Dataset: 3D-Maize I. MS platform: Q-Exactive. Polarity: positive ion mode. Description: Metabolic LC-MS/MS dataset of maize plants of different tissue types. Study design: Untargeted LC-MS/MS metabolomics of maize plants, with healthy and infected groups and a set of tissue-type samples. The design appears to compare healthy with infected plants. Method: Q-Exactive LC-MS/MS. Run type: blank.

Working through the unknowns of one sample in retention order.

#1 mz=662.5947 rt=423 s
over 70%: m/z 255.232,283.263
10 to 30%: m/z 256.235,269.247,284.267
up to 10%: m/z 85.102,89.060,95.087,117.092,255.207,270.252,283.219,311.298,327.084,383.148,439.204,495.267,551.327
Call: By mass alone: 89.060 C4H9O2+, 85.102 C6H13+.

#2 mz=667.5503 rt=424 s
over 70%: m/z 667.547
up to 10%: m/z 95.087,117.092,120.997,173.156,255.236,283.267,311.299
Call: By mass alone: 117.092 C6H13O2+, 95.087 C7H11+.

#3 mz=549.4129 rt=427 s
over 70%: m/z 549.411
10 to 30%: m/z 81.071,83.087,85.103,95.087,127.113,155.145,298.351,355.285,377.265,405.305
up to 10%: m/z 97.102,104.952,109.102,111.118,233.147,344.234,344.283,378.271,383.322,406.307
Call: By mass alone: 111.118 C8H15+, 109.102 C8H13+, 97.102 C7H13+, 83.087 C6H11+.

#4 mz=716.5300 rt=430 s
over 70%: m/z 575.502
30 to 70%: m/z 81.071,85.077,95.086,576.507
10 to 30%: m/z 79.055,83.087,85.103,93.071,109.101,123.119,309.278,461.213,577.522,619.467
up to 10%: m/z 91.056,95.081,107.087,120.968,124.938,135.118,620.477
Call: By mass alone: 135.118 C10H15+, 109.101 C8H13+, 95.086 C7H11+, 93.071 C7H9+, 85.077 C4H9N2+, 81.071 C6H9+, 79.055 C6H7+.

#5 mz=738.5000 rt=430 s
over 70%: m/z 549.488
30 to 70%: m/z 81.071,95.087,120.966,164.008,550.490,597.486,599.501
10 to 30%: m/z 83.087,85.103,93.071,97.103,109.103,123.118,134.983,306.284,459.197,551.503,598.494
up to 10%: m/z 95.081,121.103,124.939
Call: Ion formula probably C37H72NO13+.

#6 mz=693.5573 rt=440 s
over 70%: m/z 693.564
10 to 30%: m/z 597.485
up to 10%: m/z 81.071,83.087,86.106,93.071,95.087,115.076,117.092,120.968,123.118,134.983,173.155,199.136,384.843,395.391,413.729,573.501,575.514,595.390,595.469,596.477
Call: By mass alone: 123.118 C9H15+, 117.092 C6H13O2+, 115.076 C6H11O2+, 81.071 C6H9+.

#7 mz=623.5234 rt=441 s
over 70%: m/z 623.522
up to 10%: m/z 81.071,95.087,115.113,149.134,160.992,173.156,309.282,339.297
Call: Ion formula probably C36H72NaO6+. A better scan would help confirm this.

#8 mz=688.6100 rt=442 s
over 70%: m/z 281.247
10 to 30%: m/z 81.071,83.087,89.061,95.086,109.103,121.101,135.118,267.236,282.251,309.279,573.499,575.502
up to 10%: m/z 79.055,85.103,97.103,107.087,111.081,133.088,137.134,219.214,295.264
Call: By mass alone: 121.101 C9H13+, 111.081 C7H11O+, 95.086 C7H11+, 79.055 C6H7+.

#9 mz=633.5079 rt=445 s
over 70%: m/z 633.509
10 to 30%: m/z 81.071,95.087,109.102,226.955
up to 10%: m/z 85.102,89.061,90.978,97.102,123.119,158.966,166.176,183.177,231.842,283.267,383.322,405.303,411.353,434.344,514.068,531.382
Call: By mass alone: 109.102 C8H13+, 97.102 C7H13+, 89.061 C4H9O2+, 81.071 C6H9+. Commonly read as 89.061 (polyethylene glycol unit), though other structures fit.

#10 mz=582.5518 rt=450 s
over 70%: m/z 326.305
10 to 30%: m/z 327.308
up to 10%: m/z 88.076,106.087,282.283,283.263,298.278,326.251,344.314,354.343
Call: By mass alone: 106.087 C4H12NO2+, 88.076 C4H10NO+.

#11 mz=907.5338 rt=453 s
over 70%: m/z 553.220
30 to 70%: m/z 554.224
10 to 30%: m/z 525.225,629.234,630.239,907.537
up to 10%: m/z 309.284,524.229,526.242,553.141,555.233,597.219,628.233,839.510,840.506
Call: Ion formula probably C55H72N4NaO6+. Confidence 0.51.
Peaks:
553.141 C32H22N2NaO6+
553.220 C30H32N3NaO6+•
907.537 C55H72N4NaO6+ precursor
Structure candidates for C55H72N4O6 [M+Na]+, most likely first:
Pheophytin-b, C=Cc1c(C)c2cc3nc(c4c5[nH]c(cc6nc(cc1[nH]2)C(C=O)=C6CC)c(C)c5C(=O)C4C(=O)OC)C(CCC(=O)OCC=C(C)CCCC(C)CCCC(C)CCCC(C)C)C3C, p=0.13
none of these, p=0.87

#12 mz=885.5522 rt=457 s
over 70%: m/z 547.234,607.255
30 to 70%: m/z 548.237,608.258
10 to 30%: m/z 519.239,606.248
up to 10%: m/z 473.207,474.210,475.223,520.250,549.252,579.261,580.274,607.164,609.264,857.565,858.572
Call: C55H73N4O6+; most likely C55H72N4O6 as [M+H]+. No structure assigned.

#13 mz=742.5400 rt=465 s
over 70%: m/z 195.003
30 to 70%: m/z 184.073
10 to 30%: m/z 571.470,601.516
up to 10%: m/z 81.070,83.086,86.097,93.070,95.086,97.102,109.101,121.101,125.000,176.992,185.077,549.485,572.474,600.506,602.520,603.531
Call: Ion formula probably C41H77NO8P+. Some main peaks are unassigned, so the spectrum may be mixed.

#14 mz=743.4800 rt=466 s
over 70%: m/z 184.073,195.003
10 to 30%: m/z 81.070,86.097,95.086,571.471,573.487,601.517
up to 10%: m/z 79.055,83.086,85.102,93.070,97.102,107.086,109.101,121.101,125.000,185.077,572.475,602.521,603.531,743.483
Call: By mass alone: 121.101 C9H13+, 109.101 C8H13+, 97.102 C7H13+, 95.086 C7H11+, 93.070 C7H9+, 86.097 C5H12N+, 83.086 C6H11+, 81.070 C6H9+, 79.055 C6H7+.

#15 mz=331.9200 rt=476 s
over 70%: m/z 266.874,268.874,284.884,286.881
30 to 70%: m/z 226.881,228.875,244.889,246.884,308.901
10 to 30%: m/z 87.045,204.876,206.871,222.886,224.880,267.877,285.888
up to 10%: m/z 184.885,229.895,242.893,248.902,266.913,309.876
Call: Reads as inorganic or metal-containing ion. Confidence 0.80.

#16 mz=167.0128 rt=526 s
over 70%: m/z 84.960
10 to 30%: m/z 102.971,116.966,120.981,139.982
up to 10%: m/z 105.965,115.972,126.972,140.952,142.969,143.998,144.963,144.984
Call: Reads as inorganic or metal-containing ion. Confidence 0.80.
